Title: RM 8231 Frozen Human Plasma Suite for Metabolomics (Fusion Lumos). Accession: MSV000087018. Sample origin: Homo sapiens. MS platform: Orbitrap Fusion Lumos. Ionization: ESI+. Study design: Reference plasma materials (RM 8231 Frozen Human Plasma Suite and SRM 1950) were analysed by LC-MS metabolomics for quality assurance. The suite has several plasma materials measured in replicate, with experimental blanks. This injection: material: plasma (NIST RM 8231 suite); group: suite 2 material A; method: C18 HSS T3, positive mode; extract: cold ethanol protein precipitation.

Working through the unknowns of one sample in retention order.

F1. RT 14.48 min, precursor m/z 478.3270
57.069	12	C4H9+
71.072	9
71.085	6	C5H11+
85.101	4	C6H13+
86.096	100	C5H12N+
87.094	6
87.099	30
124.999	32	C2H6O4P+
163.014	34	C5H8O4P+
164.018	9
181.025	5	C5H10O5P+
184.072	11	C5H15NO4P+
244.067	5
420.257	22
Best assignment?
A weak lead: LPC 16:0, C24H50NO7P, [M+H-H2O]+.

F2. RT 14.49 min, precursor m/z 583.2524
114.052	4
245.234	4
297.122	100	C17H17N2O3+
299.138	15	C20H17N3+•
332.095	4
393.683	4
583.254	32	C33H35N4O6+ precursor
Identity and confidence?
Best ion formula, uncertain: C33H35N4O6+.
Candidates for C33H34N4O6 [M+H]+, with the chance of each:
C=CC1=C(C)C(=O)NC1=Cc1[nH]c(Cc2[nH]c3c(c2CCC(=O)O)C(C)C2=C(C=C)C(=O)NC2=C3)c(CCC(=O)O)c1C: 17%
other: 83%

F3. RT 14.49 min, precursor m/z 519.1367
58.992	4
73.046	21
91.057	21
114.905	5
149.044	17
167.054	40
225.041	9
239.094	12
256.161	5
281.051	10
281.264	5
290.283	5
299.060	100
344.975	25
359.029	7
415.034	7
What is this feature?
Likely siloxane background ion.

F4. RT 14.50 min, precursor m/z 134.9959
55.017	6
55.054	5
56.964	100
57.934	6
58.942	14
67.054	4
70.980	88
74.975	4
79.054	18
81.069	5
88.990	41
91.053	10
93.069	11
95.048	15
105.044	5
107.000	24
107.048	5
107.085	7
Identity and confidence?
Likely calcium adduct ion: CaC2H7O4+.

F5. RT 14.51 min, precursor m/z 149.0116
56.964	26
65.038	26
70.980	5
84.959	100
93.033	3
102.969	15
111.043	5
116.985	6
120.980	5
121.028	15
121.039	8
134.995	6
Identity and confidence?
Likely calcium adduct ion: CaC3H9O4+. A better scan would help confirm this.

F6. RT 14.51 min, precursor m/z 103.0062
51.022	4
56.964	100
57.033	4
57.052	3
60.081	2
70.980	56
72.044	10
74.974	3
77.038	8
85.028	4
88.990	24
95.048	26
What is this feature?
Likely calcium adduct ion: CaC2H7O2+.

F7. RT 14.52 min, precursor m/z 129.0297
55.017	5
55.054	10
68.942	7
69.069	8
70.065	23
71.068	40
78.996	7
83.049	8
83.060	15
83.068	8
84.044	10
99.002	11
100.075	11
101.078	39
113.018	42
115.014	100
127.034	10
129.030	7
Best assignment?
Likely magnesium adduct ion: MgC6H5N2+.

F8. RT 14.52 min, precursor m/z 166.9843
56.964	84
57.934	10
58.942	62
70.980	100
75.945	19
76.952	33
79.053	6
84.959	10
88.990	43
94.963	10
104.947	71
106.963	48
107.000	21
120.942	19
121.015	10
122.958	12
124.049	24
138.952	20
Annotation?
Likely inorganic or metal-containing ion.

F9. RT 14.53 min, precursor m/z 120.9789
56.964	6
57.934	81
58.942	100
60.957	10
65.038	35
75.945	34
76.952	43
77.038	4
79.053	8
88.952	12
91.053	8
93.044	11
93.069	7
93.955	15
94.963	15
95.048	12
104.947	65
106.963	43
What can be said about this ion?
Likely inorganic or metal-containing ion.

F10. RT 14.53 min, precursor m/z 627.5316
57.069	100	C4H9+
67.054	50	C5H7+
69.069	29	C5H9+
71.085	69	C5H11+
79.053	34	C6H7+
81.069	66	C6H9+
83.085	24	C6H11+
85.100	42	C6H13+
91.053	62	C7H7+
93.069	42	C7H9+
95.085	79	C7H11+
97.100	23	C7H13+
105.069	36	C8H9+
109.100	32	C8H13+
119.084	39	C9H11+
133.100	29	C10H13+
341.303	74	C21H41O3+
627.531	34	C41H71O4+ precursor
Best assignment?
Best ion formula, uncertain: C41H71O4+.

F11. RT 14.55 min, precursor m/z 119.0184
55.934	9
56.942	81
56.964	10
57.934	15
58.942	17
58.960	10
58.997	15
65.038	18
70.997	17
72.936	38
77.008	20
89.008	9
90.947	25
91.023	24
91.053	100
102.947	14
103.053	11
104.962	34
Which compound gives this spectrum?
Likely inorganic or metal-containing ion. A better scan would help confirm this.

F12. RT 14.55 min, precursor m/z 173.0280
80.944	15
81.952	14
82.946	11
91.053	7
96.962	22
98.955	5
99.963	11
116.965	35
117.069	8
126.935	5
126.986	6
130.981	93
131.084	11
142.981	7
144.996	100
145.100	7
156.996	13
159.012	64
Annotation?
Likely inorganic or metal-containing ion. A better scan would help confirm this.

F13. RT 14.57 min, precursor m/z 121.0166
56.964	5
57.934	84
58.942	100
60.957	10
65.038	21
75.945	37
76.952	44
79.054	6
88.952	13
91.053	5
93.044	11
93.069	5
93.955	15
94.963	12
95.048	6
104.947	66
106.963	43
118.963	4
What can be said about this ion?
Likely inorganic or metal-containing ion.

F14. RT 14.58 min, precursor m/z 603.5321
55.054	24	C4H7+
57.069	56	C4H9+
67.054	72	C5H7+
69.069	38	C5H9+
71.085	46	C5H11+
79.054	15	C6H7+
81.069	100	C6H9+
83.085	33	C6H11+
85.100	38	C6H13+
93.069	18	C7H9+
95.085	87	C7H11+
97.100	27	C7H13+
107.085	14	C8H11+
109.100	47	C8H13+
123.116	24	C9H15+
135.116	14	C10H15+
263.236	15	C18H31O+
603.534	70	C39H71O4+ precursor
What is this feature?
C39H71O4+; most likely C39H72O5 as [M+H-H2O]+. No structure assigned. Class: Glycerolipids.

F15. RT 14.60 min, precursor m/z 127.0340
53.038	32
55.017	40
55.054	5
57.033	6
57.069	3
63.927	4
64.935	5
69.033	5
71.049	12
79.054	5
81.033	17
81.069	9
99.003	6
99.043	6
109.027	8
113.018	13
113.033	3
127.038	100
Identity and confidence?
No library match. No confident formula. Neutral losses: C2H4 to 99.003. Low-mass fragments fit 71.049 C4H7O+, 53.038 C4H5+.

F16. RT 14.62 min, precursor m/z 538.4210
60.080	5	C3H10N+
86.096	9	C5H12N+
87.099	2
104.106	100	C5H14NO+
105.110	20
124.999	6	C2H6O4P+
184.072	17	C5H15NO4P+
185.076	5
Annotation?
C28H61NO6P+; most likely C28H60NO6P as [M+H]+. No structure assigned. Class: Glycerophospholipids.

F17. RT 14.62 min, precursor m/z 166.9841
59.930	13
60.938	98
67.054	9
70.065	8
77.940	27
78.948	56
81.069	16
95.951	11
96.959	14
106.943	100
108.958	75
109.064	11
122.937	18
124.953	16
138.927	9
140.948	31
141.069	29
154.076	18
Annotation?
Likely inorganic or metal-containing ion.

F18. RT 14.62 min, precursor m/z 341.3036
55.054	11	C4H7+
57.033	30	C3H5O+
57.069	100	C4H9+
67.054	11	C5H7+
69.069	14	C5H9+
71.085	63	C5H11+
81.069	16	C6H9+
83.085	14	C6H11+
85.100	35	C6H13+
91.056	14
95.085	28	C7H11+
97.100	12	C7H13+
105.072	6
109.100	14	C8H13+
111.116	5	C8H15+
123.116	5	C9H15+
285.277	4	C18H37O2+ loss of C3H4O
341.304	58	C21H41O3+ precursor
What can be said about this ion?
Likely the lipid MG 18:0 (C21H42O4, [M+H-H2O]+).

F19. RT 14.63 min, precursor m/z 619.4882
184.072	17	C9H12O4+•
254.284	10
339.249	100	C18H36NaO4+
340.253	100
468.983	9
Annotation?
Best ion formula, uncertain: C36H68NaO6+. A better scan would help confirm this.

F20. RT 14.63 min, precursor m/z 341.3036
55.054	11	C4H7+
57.033	33	C3H5O+
57.069	100	C4H9+
58.073	22
67.054	11	C5H7+
69.069	12	C5H9+
71.085	56	C5H11+
72.088	14
73.046	14
81.069	17	C6H9+
83.085	15	C6H11+
85.100	29	C6H13+
86.104	12
91.057	24
95.085	27	C7H11+
96.088	12
97.100	16	C7H13+
283.262	15
Annotation?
A weak lead: MG 18:0, C21H42O4, [M+H-H2O]+.

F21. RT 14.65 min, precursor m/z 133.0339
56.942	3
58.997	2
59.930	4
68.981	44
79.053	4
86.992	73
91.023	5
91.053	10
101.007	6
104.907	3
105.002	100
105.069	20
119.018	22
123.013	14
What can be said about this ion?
Likely magnesium adduct ion: MgC3H9O4+.

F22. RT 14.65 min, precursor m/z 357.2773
67.054	73	C5H7+
81.069	100	C6H9+
93.069	87	C7H9+
95.085	75	C7H11+
107.084	62	C8H11+
109.100	61	C8H13+
119.084	81	C9H11+
121.100	71	C9H13+
131.084	80	C10H11+
133.100	75	C10H13+
145.100	78	C11H13+
146.103	59
160.119	59
161.131	56	C12H17+
174.134	64
270.228	96
294.228	64
312.239	94
What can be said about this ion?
Best ion formula, uncertain: C24H37O2+.

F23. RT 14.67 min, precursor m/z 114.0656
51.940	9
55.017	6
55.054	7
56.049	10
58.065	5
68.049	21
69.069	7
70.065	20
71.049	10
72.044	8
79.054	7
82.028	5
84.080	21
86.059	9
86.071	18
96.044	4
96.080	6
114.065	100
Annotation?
C4H8N3O+; most likely C4H7N3O as [M+H]+. No structure assigned.

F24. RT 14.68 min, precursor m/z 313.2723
55.054	13	C4H7+
57.033	29	C3H5O+
57.069	100	C4H9+
58.036	9
58.073	26
67.054	12	C5H7+
69.069	12	C5H9+
71.085	53	C5H11+
72.088	14
81.069	16	C6H9+
83.085	15	C6H11+
85.100	29	C6H13+
86.104	9
95.085	23	C7H11+
109.101	12	C8H13+
284.028	11
299.100	11
300.061	41
Identity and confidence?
Likely the lipid MG 16:0 (C19H38O4, [M+H-H2O]+).

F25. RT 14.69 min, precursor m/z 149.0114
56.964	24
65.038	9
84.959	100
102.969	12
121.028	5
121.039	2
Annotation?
Likely calcium adduct ion: CaC3H9O4+. A better scan would help confirm this.
